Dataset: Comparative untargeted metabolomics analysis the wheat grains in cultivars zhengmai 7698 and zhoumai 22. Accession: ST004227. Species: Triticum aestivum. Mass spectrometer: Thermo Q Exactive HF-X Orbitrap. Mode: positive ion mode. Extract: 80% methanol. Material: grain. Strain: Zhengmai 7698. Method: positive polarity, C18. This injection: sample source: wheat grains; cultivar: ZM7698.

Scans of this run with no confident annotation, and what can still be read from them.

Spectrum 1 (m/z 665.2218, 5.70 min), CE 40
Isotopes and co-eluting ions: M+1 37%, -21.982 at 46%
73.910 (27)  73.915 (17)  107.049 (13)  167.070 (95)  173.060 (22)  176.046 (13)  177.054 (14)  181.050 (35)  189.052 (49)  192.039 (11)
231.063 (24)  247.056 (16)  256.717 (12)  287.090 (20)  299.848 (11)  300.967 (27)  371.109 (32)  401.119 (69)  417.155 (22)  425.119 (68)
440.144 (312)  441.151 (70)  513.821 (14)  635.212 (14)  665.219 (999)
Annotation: Ion C33H38NaO13+, likely [M+Na]+ of C33H38O13; structure open. Confidence 0.82.
Peaks: 665.219: C33H38NaO13+ (precursor) | 635.212: C32H36NaO12+ loss of CH2O | 441.151: C22H26NaO8+ | 440.144: C22H25NaO8+• | 417.155: C22H25O8+ | 287.090: C14H16NaO5+ | 231.063: C11H12NaO4+ | 189.052: C9H10NaO3+ | 181.050: C9H9O4+ | 177.054: C8H10NaO3+ | 173.060: C11H9O2+ | 167.070: C9H11O3+ | 107.049: C7H7O+

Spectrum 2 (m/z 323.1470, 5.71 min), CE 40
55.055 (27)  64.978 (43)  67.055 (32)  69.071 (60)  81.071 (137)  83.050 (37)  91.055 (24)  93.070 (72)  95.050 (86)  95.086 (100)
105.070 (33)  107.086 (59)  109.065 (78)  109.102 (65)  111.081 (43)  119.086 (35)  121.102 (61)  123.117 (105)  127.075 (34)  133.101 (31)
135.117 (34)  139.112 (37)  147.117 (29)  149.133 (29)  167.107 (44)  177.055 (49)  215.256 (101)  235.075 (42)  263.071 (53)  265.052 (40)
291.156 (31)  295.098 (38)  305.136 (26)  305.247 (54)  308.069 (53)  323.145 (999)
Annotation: Low-mass fragments fit 149.133 C11H17+, 147.117 C11H15+, 139.112 C9H15O+, 135.117 C10H15+, 133.101 C10H13+, 123.117 C9H15+, 121.102 C9H13+, 119.086 C9H11+, 111.081 C7H11O+, 109.102 C8H13+, 109.065 C7H9O+, 107.086 C8H11+, 105.070 C8H9+, 95.086 C7H11+, 95.050 C6H7O+, 93.070 C7H9+, 91.055 C7H7+, 83.050 C5H7O+, 81.071 C6H9+, 69.071 C5H9+, 67.055 C5H7+, 55.055 C4H7+. Often a marker: 91.055 (benzyl or tropylium); isomers are possible. No confident formula. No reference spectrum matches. The spectrum may be mixed.

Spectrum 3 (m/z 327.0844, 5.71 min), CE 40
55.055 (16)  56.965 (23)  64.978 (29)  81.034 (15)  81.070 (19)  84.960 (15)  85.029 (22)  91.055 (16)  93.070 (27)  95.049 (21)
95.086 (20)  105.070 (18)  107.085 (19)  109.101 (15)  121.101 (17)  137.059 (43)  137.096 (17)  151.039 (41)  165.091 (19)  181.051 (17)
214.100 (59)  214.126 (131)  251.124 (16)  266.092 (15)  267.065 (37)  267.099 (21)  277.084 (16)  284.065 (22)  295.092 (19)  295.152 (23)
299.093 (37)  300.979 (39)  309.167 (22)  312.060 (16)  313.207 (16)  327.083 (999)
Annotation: Ion formula probably C16H16NaO6+. Confidence 0.60. The spectrum may be mixed.
Peaks: 327.083: C16H16NaO6+ (precursor) | 312.060: C15H13NaO6+• | 284.065: C14H13NaO5+• | 267.065: C16H11O4+ loss of H5NaO2 | 266.092: C15H15NaO3+• | 214.100: C14H14O2+• | 165.091: C10H13O2+ loss of C6H3NaO4 | 151.039: C8H7O3+ loss of C8H9NaO3 | 137.096: C9H13O+ loss of C7H3NaO5 | 137.059: C8H9O2+ loss of C8H7NaO4 | 121.101: C9H13+ | 109.101: C8H13+ | 107.085: C8H11+ | 105.070: C8H9+ | 95.086: C7H11+ | 95.049: C6H7O+ | 93.070: C7H9+ | 91.055: C7H7+ | 85.029: C4H5O2+ | 81.070: C6H9+ | 81.034: C5H5O+ | 55.055: C4H7+

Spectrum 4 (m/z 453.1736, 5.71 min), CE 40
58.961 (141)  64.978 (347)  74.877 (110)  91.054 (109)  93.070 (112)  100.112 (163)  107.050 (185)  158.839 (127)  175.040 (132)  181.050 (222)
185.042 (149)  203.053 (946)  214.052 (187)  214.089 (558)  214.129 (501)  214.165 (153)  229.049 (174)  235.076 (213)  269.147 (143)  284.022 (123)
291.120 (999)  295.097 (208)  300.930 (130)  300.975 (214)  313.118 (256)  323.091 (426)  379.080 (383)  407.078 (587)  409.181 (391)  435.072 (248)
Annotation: Precursor loses C6H10O5 to 291.120. Low-mass fragments fit 107.050 C7H7O+, 100.112 C6H14N+, 93.070 C7H9+, 91.054 C7H7+. No confident formula. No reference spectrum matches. The spectrum may be mixed.

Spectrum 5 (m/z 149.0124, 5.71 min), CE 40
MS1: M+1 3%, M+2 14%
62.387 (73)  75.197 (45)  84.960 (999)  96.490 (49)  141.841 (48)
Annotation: Likely calcium adduct ion: CaC3H9O4+. A better scan would help confirm this. Confidence 0.94.

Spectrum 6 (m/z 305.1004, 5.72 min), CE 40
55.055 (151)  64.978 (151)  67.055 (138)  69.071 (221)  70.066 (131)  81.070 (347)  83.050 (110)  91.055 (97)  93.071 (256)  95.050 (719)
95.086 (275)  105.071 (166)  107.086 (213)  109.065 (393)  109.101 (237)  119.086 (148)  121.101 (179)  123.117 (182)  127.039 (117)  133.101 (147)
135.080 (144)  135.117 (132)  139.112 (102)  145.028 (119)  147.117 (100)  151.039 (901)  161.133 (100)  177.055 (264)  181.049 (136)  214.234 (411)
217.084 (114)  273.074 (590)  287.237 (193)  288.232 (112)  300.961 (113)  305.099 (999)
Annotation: Precursor loses CH4O to 273.074. Low-mass fragments fit 147.117 C11H15+, 135.117 C10H15+, 133.101 C10H13+, 127.039 C6H7O3+, 123.117 C9H15+, 121.101 C9H13+, 119.086 C9H11+, 109.101 C8H13+, 109.065 C7H9O+, 107.086 C8H11+, 105.071 C8H9+, 95.086 C7H11+, 95.050 C6H7O+, 93.071 C7H9+, 91.055 C7H7+, 83.050 C5H7O+, 81.070 C6H9+, 70.066 C4H8N+, 69.071 C5H9+, 67.055 C5H7+, 55.055 C4H7+. No confident formula. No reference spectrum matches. The spectrum may be mixed.

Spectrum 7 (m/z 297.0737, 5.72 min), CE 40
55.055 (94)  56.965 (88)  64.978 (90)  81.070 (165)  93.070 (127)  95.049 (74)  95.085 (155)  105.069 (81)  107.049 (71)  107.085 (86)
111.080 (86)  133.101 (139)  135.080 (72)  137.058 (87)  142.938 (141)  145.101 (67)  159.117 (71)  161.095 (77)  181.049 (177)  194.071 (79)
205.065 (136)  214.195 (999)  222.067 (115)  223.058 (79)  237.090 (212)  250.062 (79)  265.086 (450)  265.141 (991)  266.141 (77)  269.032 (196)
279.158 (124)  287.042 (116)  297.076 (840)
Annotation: Ion formula probably C15H14NaO5+. A better scan would help confirm this. The spectrum may be mixed.

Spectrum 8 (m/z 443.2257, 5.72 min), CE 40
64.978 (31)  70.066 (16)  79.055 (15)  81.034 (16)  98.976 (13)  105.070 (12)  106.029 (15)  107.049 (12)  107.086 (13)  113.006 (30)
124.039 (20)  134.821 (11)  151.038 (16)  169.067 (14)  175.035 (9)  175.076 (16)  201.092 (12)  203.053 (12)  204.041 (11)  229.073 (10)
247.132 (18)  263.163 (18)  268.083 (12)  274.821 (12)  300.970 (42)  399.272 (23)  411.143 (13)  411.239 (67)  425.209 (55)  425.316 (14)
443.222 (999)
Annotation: Low-mass fragments fit 107.086 C8H11+, 107.049 C7H7O+, 105.070 C8H9+, 81.034 C5H5O+, 79.055 C6H7+, 70.066 C4H8N+. Often a marker: 70.066 (proline immonium); isomers are possible. No confident formula. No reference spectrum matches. The spectrum may be mixed.

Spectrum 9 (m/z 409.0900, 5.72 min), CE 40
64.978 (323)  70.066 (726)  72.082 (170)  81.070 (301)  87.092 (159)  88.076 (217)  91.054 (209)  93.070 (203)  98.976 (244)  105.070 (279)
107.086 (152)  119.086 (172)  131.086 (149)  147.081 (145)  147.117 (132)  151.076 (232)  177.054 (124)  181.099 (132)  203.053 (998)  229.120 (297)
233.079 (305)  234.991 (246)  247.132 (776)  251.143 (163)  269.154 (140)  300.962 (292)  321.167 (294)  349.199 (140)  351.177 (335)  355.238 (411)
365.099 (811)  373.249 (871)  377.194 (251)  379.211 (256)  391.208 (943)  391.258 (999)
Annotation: Low-mass fragments fit 147.117 C11H15+, 131.086 C10H11+, 119.086 C9H11+, 107.086 C8H11+, 105.070 C8H9+, 93.070 C7H9+, 91.054 C7H7+, 88.076 C4H10NO+, 87.092 C4H11N2+, 81.070 C6H9+, 72.082 C4H10N+, 70.066 C4H8N+. Often a marker: 91.054 (benzyl or tropylium), 70.066 (proline immonium); isomers are possible. No confident formula. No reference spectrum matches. The spectrum may be mixed.

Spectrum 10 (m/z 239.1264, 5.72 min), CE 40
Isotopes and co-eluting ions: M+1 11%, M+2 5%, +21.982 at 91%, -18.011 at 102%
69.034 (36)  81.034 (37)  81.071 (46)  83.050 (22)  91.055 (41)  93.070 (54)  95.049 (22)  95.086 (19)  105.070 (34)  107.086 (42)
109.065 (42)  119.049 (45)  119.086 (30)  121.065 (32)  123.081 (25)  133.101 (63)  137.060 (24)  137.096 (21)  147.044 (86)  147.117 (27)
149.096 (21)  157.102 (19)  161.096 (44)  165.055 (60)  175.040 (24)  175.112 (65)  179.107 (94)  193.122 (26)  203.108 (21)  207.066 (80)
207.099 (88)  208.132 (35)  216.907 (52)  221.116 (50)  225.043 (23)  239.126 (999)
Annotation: Precursor loses H2O to 221.116, CH2O2 to 193.122, CH2O2 + H2O to 175.112. Low-mass fragments fit 147.117 C11H15+, 133.101 C10H13+, 123.081 C8H11O+, 121.065 C8H9O+, 119.086 C9H11+, 109.065 C7H9O+, 107.086 C8H11+, 105.070 C8H9+, 95.086 C7H11+, 95.049 C6H7O+, 93.070 C7H9+, 91.055 C7H7+, 83.050 C5H7O+, 81.071 C6H9+, 81.034 C5H5O+, 69.034 C4H5O+. Often a marker: 91.055 (benzyl or tropylium); isomers are possible. No confident formula. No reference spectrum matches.

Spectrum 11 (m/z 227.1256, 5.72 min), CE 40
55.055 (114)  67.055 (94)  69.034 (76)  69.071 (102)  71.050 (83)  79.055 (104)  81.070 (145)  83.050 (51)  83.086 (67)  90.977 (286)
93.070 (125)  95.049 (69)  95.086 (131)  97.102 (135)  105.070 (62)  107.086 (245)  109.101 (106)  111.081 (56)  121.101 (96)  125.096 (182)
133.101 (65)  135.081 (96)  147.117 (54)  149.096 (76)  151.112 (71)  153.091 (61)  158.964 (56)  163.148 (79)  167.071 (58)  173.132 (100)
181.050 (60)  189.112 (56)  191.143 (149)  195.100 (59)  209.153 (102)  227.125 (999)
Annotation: Ion C10H20NaO4+, likely [M+Na]+ of C10H20O4; structure open. A better scan would help confirm this. Confidence 0.75. The spectrum may be mixed.
Peaks: 227.125: C10H20NaO4+ (precursor) | 195.100: C9H16NaO3+ loss of CH4O | 189.112: C9H17O4+ loss of CH3Na | 153.091: C9H13O2+ loss of CH7NaO2 | 151.112: C10H15O+ loss of H5NaO3 | 149.096: C10H13O+ loss of H7NaO3 | 135.081: C9H11O+ loss of CH9NaO3 | 133.101: C10H13+ loss of H7NaO4 | 125.096: C8H13O+ loss of C2H7NaO3 | 121.101: C9H13+ loss of CH7NaO4 | 111.081: C7H11O+ loss of C3H9NaO3 | 109.101: C8H13+ loss of C2H7NaO4 | 107.086: C8H11+ loss of C2H9NaO4 | 105.070: C8H9+ loss of C2H11NaO4 | 97.102: C7H13+ loss of C3H7NaO4 | 95.086: C7H11+ loss of C3H9NaO4 | 95.049: C6H7O+ loss of C4H13NaO3 | 93.070: C7H9+ loss of C3H11NaO4 | 83.086: C6H11+ loss of C4H9NaO4 | 83.050: C5H7O+ loss of C5H13NaO3 | 81.070: C6H9+ loss of C4H11NaO4 | 79.055: C6H7+ loss of C4H13NaO4 | 71.050: C4H7O+ loss of C6H13NaO3 | 69.071: C5H9+ loss of C5H11NaO4 | 69.034: C4H5O+ loss of C6H15NaO3 | 67.055: C5H7+ loss of C5H13NaO4 | 55.055: C4H7+ loss of C6H13NaO4

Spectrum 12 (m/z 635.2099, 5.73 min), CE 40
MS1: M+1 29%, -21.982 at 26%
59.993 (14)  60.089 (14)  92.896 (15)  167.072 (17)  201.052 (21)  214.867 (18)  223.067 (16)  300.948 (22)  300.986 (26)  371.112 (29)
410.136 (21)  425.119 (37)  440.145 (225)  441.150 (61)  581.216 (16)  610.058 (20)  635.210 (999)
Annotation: Ion formula probably C32H36NaO12+. A better scan would help confirm this. Confidence 0.77.
Peaks: 635.210: C32H36NaO12+ (precursor) | 440.145: C22H25NaO8+• | 371.112: C18H20NaO7+ | 201.052: C10H10NaO3+

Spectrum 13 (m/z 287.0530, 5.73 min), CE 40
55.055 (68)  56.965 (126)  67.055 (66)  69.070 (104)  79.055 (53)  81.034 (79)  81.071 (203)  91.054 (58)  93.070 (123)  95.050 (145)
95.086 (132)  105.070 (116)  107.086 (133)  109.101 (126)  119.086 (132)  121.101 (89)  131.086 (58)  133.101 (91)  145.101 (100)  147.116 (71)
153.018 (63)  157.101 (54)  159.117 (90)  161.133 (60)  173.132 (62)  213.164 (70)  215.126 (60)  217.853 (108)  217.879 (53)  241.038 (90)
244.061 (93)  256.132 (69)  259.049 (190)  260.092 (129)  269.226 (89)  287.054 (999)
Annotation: Ion formula probably C13H12NaO6+. This ion alone may not settle the call. The spectrum may be mixed.

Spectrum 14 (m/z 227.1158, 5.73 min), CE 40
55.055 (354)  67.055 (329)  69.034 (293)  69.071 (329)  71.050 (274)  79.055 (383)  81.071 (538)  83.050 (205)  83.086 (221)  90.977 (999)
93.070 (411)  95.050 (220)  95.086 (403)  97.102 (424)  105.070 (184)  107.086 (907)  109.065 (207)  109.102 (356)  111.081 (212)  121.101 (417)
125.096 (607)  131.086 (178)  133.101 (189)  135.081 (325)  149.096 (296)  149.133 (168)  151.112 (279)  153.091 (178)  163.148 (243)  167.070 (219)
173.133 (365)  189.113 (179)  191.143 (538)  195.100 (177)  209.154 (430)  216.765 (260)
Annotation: Low-mass fragments fit 151.112 C10H15O+, 135.081 C9H11O+, 133.101 C10H13+, 131.086 C10H11+, 125.096 C8H13O+, 121.101 C9H13+, 111.081 C7H11O+, 109.102 C8H13+, 109.065 C7H9O+, 107.086 C8H11+, 105.070 C8H9+, 97.102 C7H13+, 95.086 C7H11+, 95.050 C6H7O+, 93.070 C7H9+, 83.086 C6H11+, 83.050 C5H7O+, 81.071 C6H9+, 79.055 C6H7+, 71.050 C4H7O+, 69.071 C5H9+, 69.034 C4H5O+, 67.055 C5H7+, 55.055 C4H7+. No confident formula. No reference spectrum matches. The spectrum may be mixed.

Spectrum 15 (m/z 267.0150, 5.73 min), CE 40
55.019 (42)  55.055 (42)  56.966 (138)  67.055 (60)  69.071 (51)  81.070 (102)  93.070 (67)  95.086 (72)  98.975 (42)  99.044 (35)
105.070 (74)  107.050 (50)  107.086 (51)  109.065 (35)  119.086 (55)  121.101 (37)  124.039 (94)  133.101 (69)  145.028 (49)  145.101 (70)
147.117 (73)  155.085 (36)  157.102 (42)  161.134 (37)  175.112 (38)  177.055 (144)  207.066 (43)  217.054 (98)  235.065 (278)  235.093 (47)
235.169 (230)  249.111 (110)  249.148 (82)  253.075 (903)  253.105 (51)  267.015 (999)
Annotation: Low-mass fragments fit 107.050 C7H7O+. No confident formula. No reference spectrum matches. The spectrum may be mixed.

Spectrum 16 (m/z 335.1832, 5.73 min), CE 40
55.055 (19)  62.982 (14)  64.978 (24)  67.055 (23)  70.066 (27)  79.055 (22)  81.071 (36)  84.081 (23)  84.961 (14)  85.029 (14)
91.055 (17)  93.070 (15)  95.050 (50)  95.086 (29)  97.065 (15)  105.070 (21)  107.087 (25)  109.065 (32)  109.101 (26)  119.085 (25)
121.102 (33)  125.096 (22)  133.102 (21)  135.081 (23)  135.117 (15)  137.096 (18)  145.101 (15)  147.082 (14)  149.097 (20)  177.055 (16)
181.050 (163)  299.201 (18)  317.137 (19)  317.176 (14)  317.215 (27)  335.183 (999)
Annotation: Low-mass fragments fit 149.097 C10H13O+, 145.101 C11H13+, 135.117 C10H15+, 133.102 C10H13+, 121.102 C9H13+, 119.085 C9H11+, 109.101 C8H13+, 109.065 C7H9O+, 105.070 C8H9+, 97.065 C6H9O+, 95.086 C7H11+, 95.050 C6H7O+, 93.070 C7H9+, 91.055 C7H7+, 85.029 C4H5O2+, 84.081 C5H10N+, 81.071 C6H9+, 79.055 C6H7+, 70.066 C4H8N+, 67.055 C5H7+, 55.055 C4H7+. Often a marker: 70.066 (proline immonium); isomers are possible. No confident formula. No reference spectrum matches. The spectrum may be mixed.
